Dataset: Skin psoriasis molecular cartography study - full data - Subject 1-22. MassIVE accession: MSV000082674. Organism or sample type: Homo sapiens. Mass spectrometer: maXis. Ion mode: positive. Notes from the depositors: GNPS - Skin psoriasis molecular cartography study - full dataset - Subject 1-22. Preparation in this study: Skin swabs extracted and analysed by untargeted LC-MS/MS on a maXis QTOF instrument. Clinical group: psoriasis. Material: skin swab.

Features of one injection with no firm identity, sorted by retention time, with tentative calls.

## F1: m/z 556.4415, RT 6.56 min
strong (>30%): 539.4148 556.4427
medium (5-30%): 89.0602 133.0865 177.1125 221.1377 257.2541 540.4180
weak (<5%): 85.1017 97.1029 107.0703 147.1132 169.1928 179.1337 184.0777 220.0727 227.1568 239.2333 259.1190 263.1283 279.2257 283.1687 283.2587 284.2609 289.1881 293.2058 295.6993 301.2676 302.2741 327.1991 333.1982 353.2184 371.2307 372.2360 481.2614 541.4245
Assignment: [M+NH4]+ of C28H58O9; a weak lead is Octaethylene glycol monododecyl ether, CCCCCCCCCCCCOCCOCCOCCOCCOCCOCCOCCOCCO or something close to it. Estimated probability 0.59.
Peak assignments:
  m/z 89.0602 C4H9O2+
  m/z 133.0865 C6H13O3+
  m/z 177.1125 C8H17O4+
  m/z 221.1377 C10H21O5+
  m/z 327.1991 C14H31O8+
  m/z 539.4148 C28H59O9+ loss of NH3
  m/z 556.4427 C28H62NO9+ precursor
Candidates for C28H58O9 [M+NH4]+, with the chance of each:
  Octaethylene glycol monododecyl ether, CCCCCCCCCCCCOCCOCCOCCOCCOCCOCCOCCOCCO (0.59)
  none of these (0.41)

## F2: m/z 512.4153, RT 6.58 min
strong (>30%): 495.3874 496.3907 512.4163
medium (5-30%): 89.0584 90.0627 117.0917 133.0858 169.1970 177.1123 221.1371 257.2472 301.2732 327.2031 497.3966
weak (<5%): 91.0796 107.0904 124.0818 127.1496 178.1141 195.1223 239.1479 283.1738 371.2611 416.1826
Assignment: [M+NH4]+ of C26H54O8; a weak lead is Dodecylheptaglycol, CCCCCCCCCCCCOCCOCCOCCOCCOCCOCCOCCO or something close to it. Class: Organooxygen compounds. Estimated probability 0.67.
Peak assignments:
  m/z 89.0584 C4H9O2+
  m/z 117.0917 C6H13O2+
  m/z 133.0858 C6H13O3+
  m/z 177.1123 C8H17O4+
  m/z 221.1371 C10H21O5+
  m/z 239.1479 C10H23O6+
  m/z 257.2472 C16H33O2+
  m/z 327.2031 C14H31O8+ loss of C12H27N
  m/z 495.3874 C26H55O8+ loss of NH3
  m/z 512.4163 C26H58NO8+ precursor
Candidates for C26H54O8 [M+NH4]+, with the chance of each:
  Dodecylheptaglycol, CCCCCCCCCCCCOCCOCCOCCOCCOCCOCCOCCO (0.67)
  none of these (0.33)

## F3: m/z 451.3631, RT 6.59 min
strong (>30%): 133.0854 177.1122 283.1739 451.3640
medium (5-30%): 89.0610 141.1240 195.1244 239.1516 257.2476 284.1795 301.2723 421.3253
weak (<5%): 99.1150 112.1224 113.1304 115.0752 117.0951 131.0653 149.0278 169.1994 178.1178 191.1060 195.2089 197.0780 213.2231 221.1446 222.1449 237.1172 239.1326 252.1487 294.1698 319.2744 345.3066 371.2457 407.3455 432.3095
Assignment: C24H51O7+; most likely C24H50O7 as [M+H]+. No structure assigned. A better scan would help confirm this. Estimated probability 0.88.
Peak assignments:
  m/z 115.0752 C6H11O2+
  m/z 191.1060 C12H15O2+
  m/z 257.2476 C16H33O2+ loss of C8H18O5
  m/z 283.1739 C12H27O7+ loss of C12H24
  m/z 301.2723 C18H37O3+ loss of C6H14O4
  m/z 451.3640 C24H51O7+ precursor
Candidates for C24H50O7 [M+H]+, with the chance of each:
  Hexaethylene glycol monododecyl ether, CCCCCCCCCCCCOCCOCCOCCOCCOCCOCCO (0.34)
  CCCCCCCCOCCOCCOCCOCCOCCOCCCCCCO (0.05)
  CCCCCCOCCOCCOCCOCCOCCOCCOCCCCCC (0.03)
  CCCCCCCCCCCCC(O)COCCOCCOCCOCCOCCO (0.03)
  none of these (0.55)

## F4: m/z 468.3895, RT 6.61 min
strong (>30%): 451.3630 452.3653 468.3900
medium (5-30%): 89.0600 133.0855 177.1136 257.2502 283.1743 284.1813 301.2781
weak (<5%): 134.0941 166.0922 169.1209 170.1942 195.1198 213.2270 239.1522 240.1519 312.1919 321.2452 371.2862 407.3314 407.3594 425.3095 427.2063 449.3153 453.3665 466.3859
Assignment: [M+NH4]+ of C24H50O7; a weak lead is Hexaethylene glycol monododecyl ether, CCCCCCCCCCCCOCCOCCOCCOCCOCCOCCO or something close to it. Class: Organooxygen compounds. Estimated probability 0.68.
Peak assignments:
  m/z 283.1743 C12H27O7+ loss of C12H27N
  m/z 451.3630 C24H51O7+ loss of NH3
Candidates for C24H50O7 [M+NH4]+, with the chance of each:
  Hexaethylene glycol monododecyl ether, CCCCCCCCCCCCOCCOCCOCCOCCOCCOCCO (0.68)
  none of these (0.32)

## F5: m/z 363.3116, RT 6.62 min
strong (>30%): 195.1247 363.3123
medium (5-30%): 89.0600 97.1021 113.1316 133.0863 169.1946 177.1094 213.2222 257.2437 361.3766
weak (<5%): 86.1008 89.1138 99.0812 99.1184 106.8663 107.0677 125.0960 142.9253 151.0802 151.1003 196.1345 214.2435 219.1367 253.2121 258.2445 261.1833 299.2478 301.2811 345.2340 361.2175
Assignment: Composition C20H43O5+; not identified further. A better scan would help confirm this.

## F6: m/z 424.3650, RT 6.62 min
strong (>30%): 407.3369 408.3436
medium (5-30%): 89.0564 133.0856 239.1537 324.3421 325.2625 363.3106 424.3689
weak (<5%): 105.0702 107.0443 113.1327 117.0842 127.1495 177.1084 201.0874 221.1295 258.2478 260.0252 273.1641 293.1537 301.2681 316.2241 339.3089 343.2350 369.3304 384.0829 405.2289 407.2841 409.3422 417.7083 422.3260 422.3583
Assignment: [M+NH4]+ of C22H46O6; a weak lead is Laureth-5, CCCCCCCCCCCCOCCOCCOCCOCCOCCO or something close to it. Class: Organooxygen compounds. Estimated probability 0.63.
Peak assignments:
  m/z 363.3106 C20H43O5+ loss of C2H7NO
  m/z 407.3369 C22H47O6+ loss of NH3
Candidates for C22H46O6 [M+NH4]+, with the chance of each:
  Laureth-5, CCCCCCCCCCCCOCCOCCOCCOCCOCCO (0.63)
  CC(C)CCCCCCCCCOCCOCCOCCOCCOCCO (0.04)
  CCCCCC(C)CCCCCOCCOCCOCCOCCOCCO (0.03)
  CCCCCCC(C)CCCCOCCOCCOCCOCCOCCO (0.03)
  none of these (0.27)

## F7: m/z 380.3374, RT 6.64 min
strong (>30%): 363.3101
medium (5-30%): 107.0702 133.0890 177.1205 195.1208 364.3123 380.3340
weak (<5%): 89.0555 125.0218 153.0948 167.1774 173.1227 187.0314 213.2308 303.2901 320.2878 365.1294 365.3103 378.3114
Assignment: [M+NH4]+ of C20H42O5; probably 3,6,9,12-Tetraoxatetracosan-1-ol, CCCCCCCCCCCCOCCOCCOCCOCCO or a near isomer. Class: Organooxygen compounds. Estimated probability 0.77.
Peak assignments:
  m/z 107.0702 C4H11O3+
  m/z 363.3101 C20H43O5+ loss of NH3
  m/z 380.3340 C20H46NO5+ precursor
Candidates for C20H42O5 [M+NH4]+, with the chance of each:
  3,6,9,12-Tetraoxatetracosan-1-ol, CCCCCCCCCCCCOCCOCCOCCOCCO (0.77)
  none of these (0.23)

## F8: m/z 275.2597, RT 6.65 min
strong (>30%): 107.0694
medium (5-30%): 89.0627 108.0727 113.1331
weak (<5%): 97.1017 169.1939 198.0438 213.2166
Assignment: [M+H]+ of C16H34O3; probably 2-(2-dodecoxyethoxy)ethanol, CCCCCCCCCCCCOCCOCCO or a near isomer. Estimated probability 0.80.
Peak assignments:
  m/z 97.1017 C7H13+ loss of C9H22O3
  m/z 107.0694 C4H11O3+ loss of C12H24
  m/z 113.1331 C8H17+ loss of C8H18O3
Candidates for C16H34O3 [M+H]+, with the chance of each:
  2-(2-dodecoxyethoxy)ethanol, CCCCCCCCCCCCOCCOCCO (0.80)
  none of these (0.20)

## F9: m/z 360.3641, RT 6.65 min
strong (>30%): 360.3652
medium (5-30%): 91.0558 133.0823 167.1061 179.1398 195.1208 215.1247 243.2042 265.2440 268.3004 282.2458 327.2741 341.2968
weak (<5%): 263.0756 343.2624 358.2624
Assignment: [M]+ of C25H46N; a weak lead is Cetalkonium, CCCCCCCCCCCCCCCC[N+](C)(C)Cc1ccccc1 or something close to it.

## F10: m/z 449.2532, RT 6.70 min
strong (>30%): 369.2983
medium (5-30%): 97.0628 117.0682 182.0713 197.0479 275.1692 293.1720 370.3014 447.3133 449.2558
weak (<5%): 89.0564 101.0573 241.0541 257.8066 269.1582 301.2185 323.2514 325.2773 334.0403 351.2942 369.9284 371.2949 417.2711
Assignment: [M+Na]+ of C20H42O7S; probably 2-[2-(2-tetradecoxyethoxy)ethoxy]ethyl hydrogen sulfate, CCCCCCCCCCCCCCOCCOCCOCCOS(=O)(=O)O or a near isomer. Class: Organic sulfuric acids and derivatives. Estimated probability 0.75.
Peak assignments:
  m/z 97.0628 C4H10NaO+
  m/z 197.0479 C6H13O5S+
  m/z 269.1582 C11H25O7+ loss of C9H17NaS
  m/z 275.1692 C14H27O3S+ loss of C6H15NaO4
  m/z 369.2983 C20H42NaO4+ loss of SO3
  m/z 449.2558 C20H42NaO7S+ precursor
Candidates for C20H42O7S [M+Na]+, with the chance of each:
  2-[2-(2-tetradecoxyethoxy)ethoxy]ethyl hydrogen sulfate, CCCCCCCCCCCCCCOCCOCCOCCOS(=O)(=O)O (0.75)
  none of these (0.25)

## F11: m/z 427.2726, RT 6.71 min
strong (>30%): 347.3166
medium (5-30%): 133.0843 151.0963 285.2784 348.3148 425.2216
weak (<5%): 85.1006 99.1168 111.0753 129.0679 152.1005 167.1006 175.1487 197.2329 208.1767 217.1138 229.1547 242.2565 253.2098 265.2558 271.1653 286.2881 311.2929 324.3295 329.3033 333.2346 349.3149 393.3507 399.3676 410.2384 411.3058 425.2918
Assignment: [M+H]+ of C20H42O7S; a weak lead is 2-[2-(2-tetradecoxyethoxy)ethoxy]ethyl hydrogen sulfate, CCCCCCCCCCCCCCOCCOCCOCCOS(=O)(=O)O or something close to it. A better scan would help confirm this. Estimated probability 0.60.
Peak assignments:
  m/z 151.0963 C6H15O4+
  m/z 285.2784 C18H37O2+ loss of C2H6O5S
  m/z 347.3166 C20H43O4+ loss of SO3
Candidates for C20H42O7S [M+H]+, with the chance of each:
  2-[2-(2-tetradecoxyethoxy)ethoxy]ethyl hydrogen sulfate, CCCCCCCCCCCCCCOCCOCCOCCOS(=O)(=O)O (0.60)
  none of these (0.40)

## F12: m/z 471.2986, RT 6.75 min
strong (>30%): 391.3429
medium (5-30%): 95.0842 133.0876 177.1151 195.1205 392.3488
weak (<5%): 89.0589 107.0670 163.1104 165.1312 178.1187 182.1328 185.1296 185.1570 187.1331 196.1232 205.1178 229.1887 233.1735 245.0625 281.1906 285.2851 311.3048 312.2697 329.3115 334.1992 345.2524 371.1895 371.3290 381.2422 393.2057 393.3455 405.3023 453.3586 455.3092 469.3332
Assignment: Tentative composition C22H47O8S+. A better scan would help confirm this. Estimated probability 0.73.
Peak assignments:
  m/z 95.0842 C7H11+
  m/z 195.1205 C12H19S+
  m/z 391.3429 C22H47O5+ loss of SO3
Candidates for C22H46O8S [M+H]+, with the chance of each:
  CCCCCCCCCCCCCCOCCOCCOCCOCCOS(=O)(=O)O (0.27)
  CCCCCCCCCCCCOCCOCCOCCOCC(CC)OS(=O)(=O)O (0.09)
  CCCCCCCCCCOCCCOCCCOCCCOCCCOS(=O)(=O)O (0.04)
  none of these (0.60)

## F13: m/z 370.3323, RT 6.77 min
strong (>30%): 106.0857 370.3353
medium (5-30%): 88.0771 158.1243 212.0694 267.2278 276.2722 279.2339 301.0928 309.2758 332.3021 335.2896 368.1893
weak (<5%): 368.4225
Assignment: Small ions: 106.0857 C4H12NO2+. Ranked ion formulas (unconfirmed): C22H44NO3+ (21% of fragment height). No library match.

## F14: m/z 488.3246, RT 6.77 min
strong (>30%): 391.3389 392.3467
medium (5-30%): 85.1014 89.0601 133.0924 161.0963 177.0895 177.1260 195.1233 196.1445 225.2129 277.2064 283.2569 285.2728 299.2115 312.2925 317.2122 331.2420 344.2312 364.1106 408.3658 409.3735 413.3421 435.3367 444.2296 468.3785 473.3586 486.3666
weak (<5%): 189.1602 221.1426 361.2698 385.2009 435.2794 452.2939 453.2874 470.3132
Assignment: [M+NH4]+ of C22H46O8S; a weak lead is CCCCCCCCCCCCCCOCCOCCOCCOCCOS(=O)(=O)O or something close to it. A better scan would help confirm this. Estimated probability 0.58.
Peak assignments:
  m/z 85.1014 C6H13+
  m/z 89.0601 C4H9O2+
  m/z 161.0963 C11H13O+
  m/z 177.0895 C11H13O2+
  m/z 177.1260 C12H17O+
  m/z 195.1233 C8H19O5+
  m/z 391.3389 C22H47O5+ loss of H3NO3S
  m/z 470.3132 C22H48NO7S+ loss of H2O
Candidates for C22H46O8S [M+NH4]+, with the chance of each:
  CCCCCCCCCCCCCCOCCOCCOCCOCCOS(=O)(=O)O (0.58)
  none of these (0.42)

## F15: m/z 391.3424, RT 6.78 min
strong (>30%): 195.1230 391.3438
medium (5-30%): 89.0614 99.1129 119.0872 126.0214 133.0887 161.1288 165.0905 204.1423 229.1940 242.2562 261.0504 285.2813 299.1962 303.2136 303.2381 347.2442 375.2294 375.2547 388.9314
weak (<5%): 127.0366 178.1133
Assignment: Tentative composition C22H47O5+.

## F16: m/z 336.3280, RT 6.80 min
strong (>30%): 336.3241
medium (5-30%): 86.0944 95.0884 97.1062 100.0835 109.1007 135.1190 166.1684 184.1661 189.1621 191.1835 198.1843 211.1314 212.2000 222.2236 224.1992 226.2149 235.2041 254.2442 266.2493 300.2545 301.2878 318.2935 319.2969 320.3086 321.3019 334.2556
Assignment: Tentative composition C22H42NO+. A better scan would help confirm this. Estimated probability 0.67.
Peak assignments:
  m/z 109.1007 C8H13+
  m/z 198.1843 C12H24NO+ loss of C10H18
  m/z 212.2000 C13H26NO+ loss of C9H16
  m/z 224.1992 C14H26NO+ loss of C8H16
  m/z 226.2149 C14H28NO+ loss of C8H14
  m/z 235.2041 C16H27O+ loss of C6H15N
  m/z 266.2493 C17H32NO+ loss of C5H10
  m/z 301.2878 C22H37+ loss of H2O + NH3
  m/z 318.2935 C22H38O+•
  m/z 319.2969 C22H39O+ loss of NH3
  m/z 336.3241 C22H42NO+ precursor
